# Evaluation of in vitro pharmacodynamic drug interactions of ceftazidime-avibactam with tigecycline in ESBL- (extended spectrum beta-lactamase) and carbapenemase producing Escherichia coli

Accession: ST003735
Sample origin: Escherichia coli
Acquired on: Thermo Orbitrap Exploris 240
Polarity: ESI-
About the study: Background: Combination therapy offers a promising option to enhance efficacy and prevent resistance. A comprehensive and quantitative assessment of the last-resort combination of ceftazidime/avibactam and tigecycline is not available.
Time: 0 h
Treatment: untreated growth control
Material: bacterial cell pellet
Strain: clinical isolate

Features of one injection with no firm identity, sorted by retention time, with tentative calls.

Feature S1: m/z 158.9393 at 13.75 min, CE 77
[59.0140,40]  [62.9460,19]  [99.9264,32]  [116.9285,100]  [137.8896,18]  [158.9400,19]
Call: Likely inorganic or metal-containing ion.

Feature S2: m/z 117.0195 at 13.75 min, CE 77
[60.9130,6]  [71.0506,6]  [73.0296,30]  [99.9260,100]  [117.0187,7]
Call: Composition C4H5O4-; not identified further. A better scan would help confirm this. The spectrum may be mixed.

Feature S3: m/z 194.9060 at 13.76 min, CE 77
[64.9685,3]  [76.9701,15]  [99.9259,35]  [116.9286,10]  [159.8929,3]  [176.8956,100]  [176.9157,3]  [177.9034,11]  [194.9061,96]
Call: Likely inorganic or metal-containing ion.

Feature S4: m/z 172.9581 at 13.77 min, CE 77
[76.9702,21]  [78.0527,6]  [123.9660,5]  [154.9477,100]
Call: Likely inorganic or metal-containing ion.

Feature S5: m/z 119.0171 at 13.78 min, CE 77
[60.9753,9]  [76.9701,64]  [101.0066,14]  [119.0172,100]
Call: Ion formula probably C4H7O2S-. Class: Sulfonyls.
Fragment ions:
60.9753 CHOS- (loss of C3H6O)
76.9701 CHO2S- (loss of C3H6)
101.0066 C4H5OS- (loss of H2O)
119.0172 C4H7O2S- precursor

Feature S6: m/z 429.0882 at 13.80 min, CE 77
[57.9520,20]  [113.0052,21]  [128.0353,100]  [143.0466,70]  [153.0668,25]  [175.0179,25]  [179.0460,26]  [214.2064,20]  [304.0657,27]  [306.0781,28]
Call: Unassigned.

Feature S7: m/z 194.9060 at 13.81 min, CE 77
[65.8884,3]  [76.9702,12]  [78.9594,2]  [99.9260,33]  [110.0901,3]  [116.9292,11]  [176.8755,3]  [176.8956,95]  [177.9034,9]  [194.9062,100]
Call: Likely inorganic or metal-containing ion.

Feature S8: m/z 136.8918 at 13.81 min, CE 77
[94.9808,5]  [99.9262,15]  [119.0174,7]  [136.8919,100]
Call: Likely inorganic or metal-containing ion. A better scan would help confirm this. The spectrum may be mixed.

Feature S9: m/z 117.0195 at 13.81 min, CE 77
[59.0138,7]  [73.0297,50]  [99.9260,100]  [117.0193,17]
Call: Composition C4H5O4-; not identified further. The spectrum may be mixed.

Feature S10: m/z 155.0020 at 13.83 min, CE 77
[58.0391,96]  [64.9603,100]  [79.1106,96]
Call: Ion formula probably C3H7O5S-. A better scan would help confirm this.

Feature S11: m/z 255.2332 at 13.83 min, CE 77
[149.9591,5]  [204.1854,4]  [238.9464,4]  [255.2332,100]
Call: Ion formula probably C16H31O2-.

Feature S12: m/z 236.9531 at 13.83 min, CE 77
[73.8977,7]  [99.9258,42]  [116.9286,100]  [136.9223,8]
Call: Likely inorganic or metal-containing ion. A better scan would help confirm this.

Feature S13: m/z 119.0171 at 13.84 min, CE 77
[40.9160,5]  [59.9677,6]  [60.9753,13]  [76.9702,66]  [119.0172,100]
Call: Ion formula probably C4H7O2S-. Class: Sulfonyls.
Fragment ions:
60.9753 CHOS- (loss of C3H6O)
76.9702 CHO2S- (loss of C3H6)
119.0172 C4H7O2S- precursor

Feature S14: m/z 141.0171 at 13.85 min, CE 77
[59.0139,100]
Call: Ion formula probably C4H6NaO4-. This ion alone may not settle the call.
Fragment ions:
59.0139 C2H3O2- (loss of C2H3NaO2)

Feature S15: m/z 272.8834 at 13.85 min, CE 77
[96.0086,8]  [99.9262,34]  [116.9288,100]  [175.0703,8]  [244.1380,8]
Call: Likely inorganic or metal-containing ion.
